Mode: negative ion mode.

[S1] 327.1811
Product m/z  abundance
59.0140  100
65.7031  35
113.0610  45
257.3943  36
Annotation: Best ion formula, uncertain: C17H27O6-. Confidence 0.75. The spectrum may be mixed. Retention 4.4 min. Collision energy 30.
Annotated peaks: 59.0140: C2H3O2-; 113.0610: C6H9O2-

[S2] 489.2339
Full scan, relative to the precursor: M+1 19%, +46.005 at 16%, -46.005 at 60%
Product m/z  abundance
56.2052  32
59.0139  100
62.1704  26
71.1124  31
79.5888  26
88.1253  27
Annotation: Best ion formula, uncertain: C23H37O11-. A better scan would help confirm this. Some main peaks are unassigned, so the spectrum may be mixed. Retention 4.4 min. Collision energy 30.

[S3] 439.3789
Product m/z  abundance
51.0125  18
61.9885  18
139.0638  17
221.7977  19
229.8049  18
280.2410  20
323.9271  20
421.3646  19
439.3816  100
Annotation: Composition C27H51O4-; not identified further. A better scan would help confirm this. The spectrum may be mixed. Retention 4.4 min. Collision energy 30.

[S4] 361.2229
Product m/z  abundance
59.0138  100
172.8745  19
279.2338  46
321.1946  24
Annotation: Best ion formula, uncertain: C18H33O7-. Confidence 0.90. The spectrum may be mixed. Retention 4.4 min. Collision energy 30.
Annotated peaks: 59.0138: C2H3O2-

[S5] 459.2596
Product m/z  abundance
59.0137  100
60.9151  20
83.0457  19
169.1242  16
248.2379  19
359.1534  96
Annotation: Best ion formula, uncertain: C23H39O9-. Another ion of the same compound would help confirm this. Some main peaks are unassigned, so the spectrum may be mixed. The spectrum may be mixed. Retention 4.4 min. Collision energy 30.

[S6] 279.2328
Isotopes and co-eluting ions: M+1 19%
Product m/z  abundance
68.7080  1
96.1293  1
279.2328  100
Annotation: Best ion formula, uncertain: C18H31O2-. A better scan would help confirm this. Retention 4.4 min. Collision energy 30.

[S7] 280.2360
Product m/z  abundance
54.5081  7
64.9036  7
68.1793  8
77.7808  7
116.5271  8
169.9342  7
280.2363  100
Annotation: Best ion formula, uncertain: C18H31O2-. The selected precursor is its M+1 isotope peak. Retention 4.4 min. Collision energy 30.

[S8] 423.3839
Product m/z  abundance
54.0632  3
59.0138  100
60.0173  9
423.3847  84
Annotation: Best ion formula, uncertain: C27H51O3-. Confidence 0.86. The spectrum may be mixed. Retention 4.4 min. Collision energy 30.
Annotated peaks: 59.0138: C2H3O2-; 423.3847: C27H51O3- (precursor)

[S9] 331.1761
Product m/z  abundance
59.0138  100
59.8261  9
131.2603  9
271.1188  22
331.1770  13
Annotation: Composition C16H27O7-; not identified further. A better scan would help confirm this. Confidence 0.96. The spectrum may be mixed. Retention 4.4 min. Collision energy 30.
Annotated peaks: 59.0138: C2H3O2-; 271.1188: C13H19O6-; 331.1770: C16H27O7- (precursor)

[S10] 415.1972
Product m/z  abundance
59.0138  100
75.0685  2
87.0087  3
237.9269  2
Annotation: Composition C20H31O9-; not identified further. A better scan would help confirm this. Confidence 0.92. The spectrum may be mixed. Retention 4.4 min. Collision energy 30.
Annotated peaks: 59.0138: C2H3O2-

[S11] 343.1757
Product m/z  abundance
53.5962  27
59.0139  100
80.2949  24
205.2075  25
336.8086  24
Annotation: Best ion formula, uncertain: C17H27O7-. Confidence 0.88. The spectrum may be mixed. Retention 4.4 min. Collision energy 30.
Annotated peaks: 59.0139: C2H3O2-

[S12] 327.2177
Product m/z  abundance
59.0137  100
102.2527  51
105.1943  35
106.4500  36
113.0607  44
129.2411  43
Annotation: Best ion formula, uncertain: C18H31O5-. The spectrum may be mixed. Retention 4.4 min. Collision energy 30.

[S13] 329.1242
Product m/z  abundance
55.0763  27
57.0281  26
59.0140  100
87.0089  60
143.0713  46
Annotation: Best ion formula, uncertain: C15H21O8-. A better scan would help confirm this. Confidence 0.83. The spectrum may be mixed. Retention 4.4 min. Collision energy 30.
Annotated peaks: 59.0140: C2H3O2-; 87.0089: C3H3O3-; 143.0713: C7H11O3-

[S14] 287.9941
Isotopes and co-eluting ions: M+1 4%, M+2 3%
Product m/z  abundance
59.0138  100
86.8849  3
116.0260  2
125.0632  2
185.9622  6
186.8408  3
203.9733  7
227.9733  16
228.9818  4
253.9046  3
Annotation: Neutral losses: C2H4O2 to 227.9733. Formula candidates: C8H8N3O5P2- (score 0.67, explains 73%); C6H11NO8PS- (score 0.10, explains 64%). Top candidate: [M-H]- of C8H9N3O5P2. Under C8H8N3O5P2-: fragment formulas: 227.9733 C6H4N3O3P2-, 203.9733 C4H4N3O3P2-, 59.0138 C2H3O2-. Retention 4.4 min. Collision energy 30.

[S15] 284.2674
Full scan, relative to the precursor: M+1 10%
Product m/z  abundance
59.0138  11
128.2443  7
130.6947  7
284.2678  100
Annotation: Composition C18H35O2-; not identified further. The selected precursor is its M+1 isotope peak. Retention 4.4 min. Collision energy 30.

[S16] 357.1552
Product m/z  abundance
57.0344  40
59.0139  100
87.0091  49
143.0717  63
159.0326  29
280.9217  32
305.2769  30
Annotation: Composition C17H25O8-; not identified further. A better scan would help confirm this. Confidence 0.95. The spectrum may be mixed. Retention 4.4 min. Collision energy 30.
Annotated peaks: 57.0344: C3H5O-; 59.0139: C2H3O2-; 87.0091: C3H3O3-; 143.0717: C7H11O3-

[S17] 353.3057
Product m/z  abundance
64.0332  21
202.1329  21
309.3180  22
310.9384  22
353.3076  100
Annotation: Best ion formula, uncertain: C22H41O3-. The spectrum may be mixed. Retention 4.4 min. Collision energy 30.

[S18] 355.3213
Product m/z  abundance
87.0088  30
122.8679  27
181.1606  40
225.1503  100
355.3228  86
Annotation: Best ion formula, uncertain: C22H43O3-. The spectrum may be mixed. Retention 4.4 min. Collision energy 30.

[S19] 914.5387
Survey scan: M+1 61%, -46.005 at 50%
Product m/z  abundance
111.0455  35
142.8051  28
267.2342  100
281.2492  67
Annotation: Best ion formula, uncertain: C47H81NO14P-. Another ion of the same compound would help confirm this. Retention 4.4 min. Collision energy 30.

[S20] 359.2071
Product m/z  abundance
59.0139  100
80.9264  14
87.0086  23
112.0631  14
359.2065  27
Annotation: Best ion formula, uncertain: C18H31O7-. Confidence 0.87. The spectrum may be mixed. Retention 4.4 min. Collision energy 30.
Annotated peaks: 59.0139: C2H3O2-; 87.0086: C3H3O3-; 359.2065: C18H31O7- (precursor)

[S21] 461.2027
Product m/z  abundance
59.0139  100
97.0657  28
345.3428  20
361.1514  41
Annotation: Composition C21H33O11-; not identified further. A better scan would help confirm this. Confidence 0.97. The spectrum may be mixed. Retention 4.4 min. Collision energy 30.
Annotated peaks: 59.0139: C2H3O2-; 97.0657: C6H9O-; 361.1514: C16H25O9-

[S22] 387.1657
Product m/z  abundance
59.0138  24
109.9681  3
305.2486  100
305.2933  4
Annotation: Best ion formula, uncertain: C18H27O9-. A better scan would help confirm this. Some main peaks are unassigned, so the spectrum may be mixed. The spectrum may be mixed. Retention 4.5 min. Collision energy 30.

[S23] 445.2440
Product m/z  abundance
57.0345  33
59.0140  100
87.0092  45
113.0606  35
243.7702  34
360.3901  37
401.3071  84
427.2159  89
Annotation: Best ion formula, uncertain: C22H37O9-. A better scan would help confirm this. Some main peaks are unassigned, so the spectrum may be mixed. The spectrum may be mixed. Retention 4.5 min. Collision energy 30.

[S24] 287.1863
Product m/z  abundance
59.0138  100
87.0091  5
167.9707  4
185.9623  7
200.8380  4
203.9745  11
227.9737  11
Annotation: Composition C15H27O5-; not identified further. A better scan would help confirm this. Confidence 0.93. The spectrum may be mixed. Retention 4.5 min. Collision energy 30.
Annotated peaks: 59.0138: C2H3O2-; 87.0091: C3H3O3-

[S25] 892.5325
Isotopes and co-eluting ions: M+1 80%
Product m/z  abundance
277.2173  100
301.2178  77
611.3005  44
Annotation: Best ion formula, uncertain: C48H79NO12P-. Confidence 0.62. Retention 4.5 min. Collision energy 30.
Annotated peaks: 277.2173: C18H29O2-; 301.2178: C20H29O2-; 611.3005: C31H48O10P-

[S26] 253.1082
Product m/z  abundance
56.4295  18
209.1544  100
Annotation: Best ion formula, uncertain: C13H17O5-. Another ion of the same compound would help confirm this. The spectrum may be mixed. Retention 4.5 min. Collision energy 30.

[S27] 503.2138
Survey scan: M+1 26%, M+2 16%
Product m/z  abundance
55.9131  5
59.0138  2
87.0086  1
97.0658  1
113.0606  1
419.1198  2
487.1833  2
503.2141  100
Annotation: No confident match or formula. Retention 4.5 min. Collision energy 30.

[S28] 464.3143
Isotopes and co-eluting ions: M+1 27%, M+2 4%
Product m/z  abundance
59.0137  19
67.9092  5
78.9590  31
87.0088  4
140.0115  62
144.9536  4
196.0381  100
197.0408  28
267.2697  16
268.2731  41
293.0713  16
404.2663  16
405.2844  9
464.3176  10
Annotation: Likely formula C23H48NO6P ([M-H]-, ion C23H47NO6P-). Confidence 0.97. Retention 4.5 min. Collision energy 30.
Annotated peaks: 59.0137: C2H3O2-; 78.9590: O3P-; 87.0088: C3H3O3-; 140.0115: C2H7NO4P-; 196.0381: C5H11NO5P-; 267.2697: C18H35O-; 464.3176: C23H47NO6P- (precursor)

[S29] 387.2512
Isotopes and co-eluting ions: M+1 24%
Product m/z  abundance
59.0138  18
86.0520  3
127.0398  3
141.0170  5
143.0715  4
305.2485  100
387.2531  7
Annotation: Best ion formula, uncertain: C24H35O4-. Confidence 0.71. Retention 4.5 min. Collision energy 30.
Annotated peaks: 59.0138: C2H3O2-; 305.2485: C20H33O2-; 387.2531: C24H35O4- (precursor)

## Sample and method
Acquired on: Thermo Orbitrap ID-X Tribrid
Method: negative mode lipidomics, C18
Run type: pooled QC
Run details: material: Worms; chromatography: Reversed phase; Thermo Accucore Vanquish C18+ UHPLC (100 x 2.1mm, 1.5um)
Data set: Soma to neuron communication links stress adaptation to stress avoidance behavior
